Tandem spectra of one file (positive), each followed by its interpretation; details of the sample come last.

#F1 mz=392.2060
69.070 10 C5H9+
81.070 18 C6H9+
95.085 15 C7H11+
107.085 11 C8H11+
109.101 11 C8H13+
123.044 12 C7H7O2+
133.101 15 C10H13+
136.076 100 C8H10NO+
147.117 19 C11H15+
149.023 38 C8H5O3+
165.055 62 C9H9O3+
177.091 17 C11H13O2+
182.081 62 C9H12NO3+
357.280 13
Result: Likely formula C21H29NO6 ([M+H]+, ion C21H30NO6+). Estimated probability 0.75. Elutes at 282 s.

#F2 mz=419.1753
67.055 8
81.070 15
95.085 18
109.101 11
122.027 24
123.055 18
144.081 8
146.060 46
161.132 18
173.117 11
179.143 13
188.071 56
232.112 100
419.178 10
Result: Small ions: 173.117 C9H17O3+, 161.132 C12H17+, 144.081 C10H10N+, 123.055 C6H7N2O+, 109.101 C8H13+, 95.085 C7H11+, 81.070 C6H9+, 67.055 C5H7+. Ranked ion formulas (unconfirmed): C20H27N4O4S+ (score 0.10, explains 100%). Elutes at 283 s.

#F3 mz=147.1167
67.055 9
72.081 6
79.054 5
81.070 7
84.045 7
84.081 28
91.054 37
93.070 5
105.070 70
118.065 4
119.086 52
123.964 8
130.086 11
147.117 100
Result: Precursor loses C2H4 to 119.086, C3H6 to 105.070, C4H8 to 91.054. Small ions: 119.086 C9H11+, 105.070 C8H9+, 93.070 C7H9+, 91.054 C7H7+, 81.070 C6H9+, 79.054 C6H7+, 67.055 C5H7+. Commonly read as 91.054 (benzyl or tropylium), though other structures fit. Elutes at 291 s.

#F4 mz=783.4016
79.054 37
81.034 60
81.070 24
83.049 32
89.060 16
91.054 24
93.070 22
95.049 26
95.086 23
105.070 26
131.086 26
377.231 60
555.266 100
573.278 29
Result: Small ions: 131.086 C10H11+, 105.070 C8H9+, 95.086 C7H11+, 95.049 C6H7O+, 93.070 C7H9+, 91.054 C7H7+, 89.060 C4H9O2+, 83.049 C5H7O+, 81.070 C6H9+, 81.034 C5H5O+, 79.054 C6H7+. Commonly read as 91.054 (benzyl or tropylium), 89.060 (polyethylene glycol unit), though other structures fit. Elutes at 292 s.

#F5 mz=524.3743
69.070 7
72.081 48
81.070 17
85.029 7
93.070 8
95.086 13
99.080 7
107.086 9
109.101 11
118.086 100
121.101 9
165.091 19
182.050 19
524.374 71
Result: Small ions: 118.086 C5H12NO2+, 109.101 C8H13+, 107.086 C8H11+, 99.080 C6H11O+, 95.086 C7H11+, 93.070 C7H9+, 85.029 C4H5O2+, 81.070 C6H9+, 72.081 C4H10N+, 69.070 C5H9+. Ranked ion formulas (unconfirmed): C33H50NO4+ (score 0.47, explains 90%). Elutes at 293 s.

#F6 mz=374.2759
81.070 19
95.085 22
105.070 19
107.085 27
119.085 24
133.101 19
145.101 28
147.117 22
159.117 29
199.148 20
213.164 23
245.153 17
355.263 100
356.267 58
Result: Tentatively cholic acid, CC(CCC(=O)O)C1CCC2C3C(O)CC4CC(O)CCC4(C)C3CC(O)C12C or a related isomer (C24H40O5, [M+H-2H2O]+). The selected precursor is its M+1 isotope peak. Estimated probability 0.67. Elutes at 294 s.

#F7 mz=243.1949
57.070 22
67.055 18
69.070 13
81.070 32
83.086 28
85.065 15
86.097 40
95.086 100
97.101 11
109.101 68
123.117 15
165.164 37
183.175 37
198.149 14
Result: Precursor loses C2H4O2 to 183.175. Small ions: 165.164 C12H21+, 123.117 C9H15+, 109.101 C8H13+, 97.101 C7H13+, 95.086 C7H11+, 85.065 C5H9O+, 83.086 C6H11+, 81.070 C6H9+, 69.070 C5H9+, 67.055 C5H7+, 57.070 C4H9+. Elutes at 295 s.

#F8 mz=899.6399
67.055 27 C5H7+
79.054 49 C6H7+
81.034 86 C5H5O+
81.070 32 C6H9+
83.049 45 C5H7O+
91.054 33 C7H7+
93.070 31 C7H9+
95.049 35 C6H7O+
95.086 29 C7H11+
105.070 33 C8H9+
119.086 28 C9H11+
131.085 36 C10H11+
414.301 100 C26H40NO3+
432.311 27 C26H42NO4+
Result: Ion formula probably C52H87N2O10+. This scan alone may not settle the call. Estimated probability 0.83. Elutes at 304 s.
Structure candidates for C26H43NO5 [2M+H]+, most likely first: glycodeoxycholic acid, CC(CCC(=O)NCC(=O)O)C1CCC2C3CCC4CC(O)CCC4(C)C3CC(O)C12C: 25%; Glycoursodeoxycholic acid, CC(CCC(=O)NCC(=O)O)C1CCC2C3C(O)CC4CC(O)CCC4(C)C3CCC12C: 21%; Glycohyodeoxycholic acid, CC(CCC(=O)NCC(=O)O)C1CCC2C3CC(O)C4CC(O)CCC4(C)C3CCC12C: 3%; something else: 51%

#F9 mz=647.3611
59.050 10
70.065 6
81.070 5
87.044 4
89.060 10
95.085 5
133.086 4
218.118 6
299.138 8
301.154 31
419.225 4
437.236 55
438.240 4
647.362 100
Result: Small ions: 133.086 C6H13O3+, 95.085 C7H11+, 89.060 C4H9O2+, 87.044 C4H7O2+, 81.070 C6H9+, 70.065 C4H8N+, 59.050 C3H7O+. Commonly read as 89.060 (polyethylene glycol unit), though other structures fit. Elutes at 309 s.

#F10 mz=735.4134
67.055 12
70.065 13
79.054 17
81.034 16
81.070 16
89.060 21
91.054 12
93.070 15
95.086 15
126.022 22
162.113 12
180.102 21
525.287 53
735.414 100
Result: Small ions: 162.113 C7H16NO3+, 95.086 C7H11+, 93.070 C7H9+, 91.054 C7H7+, 89.060 C4H9O2+, 81.070 C6H9+, 81.034 C5H5O+, 79.054 C6H7+, 70.065 C4H8N+, 67.055 C5H7+. Commonly read as 91.054 (benzyl or tropylium), 89.060 (polyethylene glycol unit), 70.065 (proline immonium), though other structures fit. Elutes at 311 s.

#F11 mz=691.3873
89.060 5 C4H9O2+
93.070 3 C7H9+
95.085 3 C7H11+
133.086 3 C6H13O3+
147.117 2 C11H15+
260.164 3
276.159 4
280.117 3
301.154 15
463.251 3 C20H40NaO10+
481.262 50 C20H42NaO11+
482.265 4
565.308 3
691.388 100 C32H60NaO14+ (precursor)
Result: Likely formula C32H60O14 ([M+Na]+, ion C32H60NaO14+). Another ion of the same compound would help confirm this. Estimated probability 0.87. Elutes at 313 s.

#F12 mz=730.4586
73.029 5 C3H5O2+
87.044 14 C4H7O2+
89.060 100 C4H9O2+
133.086 55 C6H13O3+
147.117 11 C11H15+
162.112 7 C7H16NO3+
165.128 5 C11H17O+
175.112 7 C12H15O+
177.112 13 C8H17O4+
193.122 14 C12H17O2+
209.154 10 C13H21O2+
237.148 32 C14H21O3+
255.159 35 C14H23O4+
343.212 5 C18H31O6+
Result: Ion formula probably C34H68NO15+. Another ion of the same compound would help confirm this. Estimated probability 0.62. Elutes at 314 s.

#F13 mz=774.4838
87.044 14 C4H7O2+
89.060 100 C4H9O2+
131.071 5 C6H11O3+
133.086 56 C6H13O3+
147.117 11 C11H15+
165.128 5 C11H17O+
175.112 6 C12H15O+
177.112 14 C8H17O4+
193.122 13 C12H17O2+
209.154 10 C13H21O2+
237.149 31 C14H21O3+
255.159 33 C14H23O4+
299.185 4 C16H27O5+
343.211 5 C18H31O6+
Result: Likely formula C18H34O8 ([2M+NH4]+, ion C36H72NO16+). Another ion of the same compound would help confirm this. Estimated probability 0.72. Elutes at 315 s.

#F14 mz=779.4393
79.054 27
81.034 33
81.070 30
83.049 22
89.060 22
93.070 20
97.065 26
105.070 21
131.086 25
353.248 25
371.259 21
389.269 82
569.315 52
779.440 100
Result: Small ions: 131.086 C10H11+, 105.070 C8H9+, 97.065 C6H9O+, 93.070 C7H9+, 89.060 C4H9O2+, 83.049 C5H7O+, 81.070 C6H9+, 81.034 C5H5O+, 79.054 C6H7+. Commonly read as 89.060 (polyethylene glycol unit), though other structures fit. Elutes at 315 s.

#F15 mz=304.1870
67.055 18 C5H7+
81.070 89 C6H9+
94.063 12 C4H9NNa+
95.086 20 C7H11+
109.101 12 C8H13+ (loss of C8H14NNaO3)
123.117 86 C9H15+ (loss of C7H12NNaO3)
124.076 11 C7H10NO+ (loss of C9H17NaO2)
124.120 15
149.096 17 C10H13O+ (loss of C6H14NNaO2)
167.143 18 C11H19O+ (loss of C5H8NNaO2)
180.102 45 C10H14NO2+ (loss of C6H13NaO)
233.115 49 C12H18NaO3+ (loss of C4H9N)
281.142 21
304.188 100 C16H27NNaO3+ (precursor)
Result: Ion formula probably C16H27NNaO3+. Another ion of the same compound would help confirm this. Estimated probability 0.72. Elutes at 316 s.

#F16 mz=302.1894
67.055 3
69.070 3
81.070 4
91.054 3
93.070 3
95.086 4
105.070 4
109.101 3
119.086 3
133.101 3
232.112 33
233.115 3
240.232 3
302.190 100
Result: Ranked ion formulas (unconfirmed): C22H24N+ (score 0.51, explains 83%). If C22H24N+: assigned ions: 232.112 C17H14N+, 133.101 C10H13+, 119.086 C9H11+, 109.101 C8H13+, 105.070 C8H9+, 95.086 C7H11+, 93.070 C7H9+, 91.054 C7H7+, 81.070 C6H9+, 69.070 C5H9+, 67.055 C5H7+. Elutes at 326 s.

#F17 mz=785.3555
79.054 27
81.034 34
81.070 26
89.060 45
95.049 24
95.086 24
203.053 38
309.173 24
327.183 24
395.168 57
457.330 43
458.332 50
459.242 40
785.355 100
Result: Small ions: 95.086 C7H11+, 95.049 C6H7O+, 89.060 C4H9O2+, 81.070 C6H9+, 81.034 C5H5O+, 79.054 C6H7+. Commonly read as 89.060 (polyethylene glycol unit), though other structures fit. Elutes at 351 s.

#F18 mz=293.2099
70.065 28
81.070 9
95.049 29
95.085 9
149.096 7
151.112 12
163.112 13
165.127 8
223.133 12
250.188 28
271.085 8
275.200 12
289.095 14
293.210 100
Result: Precursor loses H2O to 275.200. Small ions: 165.127 C11H17O+, 151.112 C10H15O+, 149.096 C10H13O+, 95.085 C7H11+, 95.049 C6H7O+, 81.070 C6H9+, 70.065 C4H8N+. Commonly read as 70.065 (proline immonium), though other structures fit. Elutes at 356 s.

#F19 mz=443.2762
81.070 7 C6H9+
85.028 12 C4H5O2+
95.085 6 C7H11+
109.101 5 C8H13+
165.091 93 C10H13O2+
205.122 7 C13H17O2+
293.209 5 C16H30NaO3+ (loss of C9H10O2)
443.277 100 C25H40NaO5+ (precursor)
Result: Likely formula C25H40O5 ([M+Na]+, ion C25H40NaO5+). Another ion of the same compound would help confirm this. Estimated probability 0.76. Elutes at 360 s.

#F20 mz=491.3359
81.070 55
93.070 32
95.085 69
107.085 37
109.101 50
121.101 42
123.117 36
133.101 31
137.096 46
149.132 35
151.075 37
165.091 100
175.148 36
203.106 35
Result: Ranked ion formulas (unconfirmed): C29H47O6+ (score 0.90, explains 100%). If C29H47O6+: main product ions: 203.106 C13H15O2+, 175.148 C13H19+, 165.091 C10H13O2+, 151.075 C9H11O2+, 149.132 C11H17+, 137.096 C9H13O+, 133.101 C10H13+, 123.117 C9H15+, 109.101 C8H13+, 107.085 C8H11+, 95.085 C7H11+, 93.070 C7H9+, 81.070 C6H9+. Elutes at 362 s.

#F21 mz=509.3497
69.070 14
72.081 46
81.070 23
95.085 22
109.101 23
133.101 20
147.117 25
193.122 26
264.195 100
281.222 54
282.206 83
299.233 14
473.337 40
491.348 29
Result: Small ions: 147.117 C11H15+, 133.101 C10H13+, 109.101 C8H13+, 95.085 C7H11+, 81.070 C6H9+, 72.081 C4H10N+, 69.070 C5H9+. Elutes at 363 s.

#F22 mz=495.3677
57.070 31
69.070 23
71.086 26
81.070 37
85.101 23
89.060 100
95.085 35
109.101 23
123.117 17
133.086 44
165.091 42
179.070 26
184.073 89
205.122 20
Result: Small ions: 133.086 C6H13O3+, 123.117 C9H15+, 109.101 C8H13+, 95.085 C7H11+, 89.060 C4H9O2+, 85.101 C6H13+, 81.070 C6H9+, 71.086 C5H11+, 69.070 C5H9+, 57.070 C4H9+. Commonly read as 133.086 (polyethylene glycol unit), 89.060 (polyethylene glycol unit), though other structures fit. Elutes at 368 s.

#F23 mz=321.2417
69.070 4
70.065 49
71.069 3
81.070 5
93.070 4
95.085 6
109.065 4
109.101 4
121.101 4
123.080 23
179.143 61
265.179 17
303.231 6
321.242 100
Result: Precursor loses H2O to 303.231, C4H8 to 265.179. Small ions: 123.080 C8H11O+, 109.101 C8H13+, 109.065 C7H9O+, 95.085 C7H11+, 93.070 C7H9+, 81.070 C6H9+, 70.065 C4H8N+, 69.070 C5H9+. Commonly read as 70.065 (proline immonium), though other structures fit. Elutes at 379 s.

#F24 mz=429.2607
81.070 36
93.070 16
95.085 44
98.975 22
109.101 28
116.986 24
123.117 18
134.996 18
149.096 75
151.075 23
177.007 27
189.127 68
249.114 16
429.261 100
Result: Small ions: 149.096 C10H13O+, 123.117 C9H15+, 109.101 C8H13+, 95.085 C7H11+, 93.070 C7H9+, 81.070 C6H9+. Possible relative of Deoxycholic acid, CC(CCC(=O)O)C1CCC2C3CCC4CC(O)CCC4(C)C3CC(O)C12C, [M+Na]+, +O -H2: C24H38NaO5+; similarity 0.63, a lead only. Elutes at 382 s.

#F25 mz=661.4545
57.070 18 C4H9+
71.086 29 C5H11+
73.029 5 C3H5O2+
85.101 18 C6H13+
87.044 25 C4H7O2+
89.060 100 C4H9O2+
121.065 14 C8H9O+
131.070 6 C6H11O3+
133.086 53 C6H13O3+
147.080 8 C10H11O+
165.091 7 C10H13O2+
177.112 14 C8H17O4+
247.205 12 C17H27O+
291.231 13 C19H31O2+
Result: Tentatively CCCCCCCCCc1ccc(OCCOCCOCCOCCOCCOCCOCCOCCOCCOCCO)cc1 or a related isomer (C35H64O11, [M+H]+). Estimated probability 0.52. Elutes at 405 s.
Structure candidates for C35H64O11 [M+H]+, most likely first: CCCCCCCCCc1ccc(OCCOCCOCCOCCOCCOCCOCCOCCOCCOCCO)cc1: 28%; CC(C)C(C)CC(C)(C)c1ccc(OCCOCCOCCOCCOCCOCCOCCOCCOCCOCCO)cc1: 7%; CCCCCCC(C)(C)c1ccc(OCCOCCOCCOCCOCCOCCOCCOCCOCCOCCO)cc1: 3%; CCC(C)CCC(CC)c1ccc(OCCOCCOCCOCCOCCOCCOCCOCCOCCOCCO)cc1: 3%; CC(C)CCCCCCc1ccc(OCCOCCOCCOCCOCCOCCOCCOCCOCCOCCO)cc1: 3%; something else: 56%

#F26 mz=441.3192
57.070 11 C4H9+
71.086 15 C5H11+
85.101 9 C6H13+
89.060 42
93.070 4 C7H9+
95.086 4 C7H11+
121.065 18 C8H9O+
133.086 22
137.096 4 C9H13O+
165.091 100 C10H13O2+
166.094 4
177.112 5
205.122 6 C13H17O2+
315.180 6 C16H27O6+ (loss of C9H18)
Result: Tentatively CCCCCCCCCc1ccc(OCCOCCOCCOCCOCCO)cc1 or a related isomer (C25H44O6, [M+H]+). Estimated probability 0.52. Elutes at 409 s.
Structure candidates for C25H44O6 [M+H]+, most likely first: CCCCCCCCCc1ccc(OCCOCCOCCOCCOCCO)cc1: 28%; CCCCCCC(C)(C)c1ccc(OCCOCCOCCOCCOCCO)cc1: 14%; something else: 58%

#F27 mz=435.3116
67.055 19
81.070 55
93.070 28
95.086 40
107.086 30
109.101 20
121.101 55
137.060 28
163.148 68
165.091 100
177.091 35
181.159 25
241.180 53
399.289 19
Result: Ranked ion formulas (unconfirmed): C26H43O5+ (score 0.54, explains 97%). If C26H43O5+: assigned ions: 399.289 C26H39O3+, 241.180 C14H25O3+, 181.159 C12H21O+, 177.091 C11H13O2+, 165.091 C10H13O2+, 163.148 C12H19+, 137.060 C8H9O2+, 109.101 C8H13+, 107.086 C8H11+, 95.086 C7H11+, 93.070 C7H9+, 81.070 C6H9+, 67.055 C5H7+. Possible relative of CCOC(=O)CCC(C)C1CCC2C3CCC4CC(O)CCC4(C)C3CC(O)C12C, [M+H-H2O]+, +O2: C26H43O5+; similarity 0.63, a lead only. Elutes at 414 s.

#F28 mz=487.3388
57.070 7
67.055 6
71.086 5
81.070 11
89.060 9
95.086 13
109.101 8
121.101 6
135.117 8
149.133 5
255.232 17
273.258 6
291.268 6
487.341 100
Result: Small ions: 149.133 C11H17+, 135.117 C10H15+, 109.101 C8H13+, 95.086 C7H11+, 89.060 C4H9O2+, 81.070 C6H9+, 71.086 C5H11+, 67.055 C5H7+, 57.070 C4H9+. Commonly read as 89.060 (polyethylene glycol unit), though other structures fit. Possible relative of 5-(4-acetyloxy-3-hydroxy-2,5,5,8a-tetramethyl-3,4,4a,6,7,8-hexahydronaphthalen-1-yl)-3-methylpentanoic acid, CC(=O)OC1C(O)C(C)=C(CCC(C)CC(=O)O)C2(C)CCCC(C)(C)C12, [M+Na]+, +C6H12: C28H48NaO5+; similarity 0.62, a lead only. Elutes at 428 s.

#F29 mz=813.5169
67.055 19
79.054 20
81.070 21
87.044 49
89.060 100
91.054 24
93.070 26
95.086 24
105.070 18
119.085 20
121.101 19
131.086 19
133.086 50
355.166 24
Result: Small ions: 133.086 C6H13O3+, 131.086 C10H11+, 119.085 C9H11+, 105.070 C8H9+, 95.086 C7H11+, 93.070 C7H9+, 91.054 C7H7+, 89.060 C4H9O2+, 87.044 C4H7O2+, 81.070 C6H9+, 79.054 C6H7+, 67.055 C5H7+. Commonly read as 133.086 (polyethylene glycol unit), 91.054 (benzyl or tropylium), 89.060 (polyethylene glycol unit), though other structures fit. Elutes at 444 s.

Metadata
Organism: Homo sapiens
Acquired on: Q Exactive
Study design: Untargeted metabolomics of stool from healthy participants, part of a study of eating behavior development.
Extract: ethanol-water (9:1)
Clinical group: healthy
Method: C18 RP-UHPLC, Q Exactive, positive mode
Material: stool
Study: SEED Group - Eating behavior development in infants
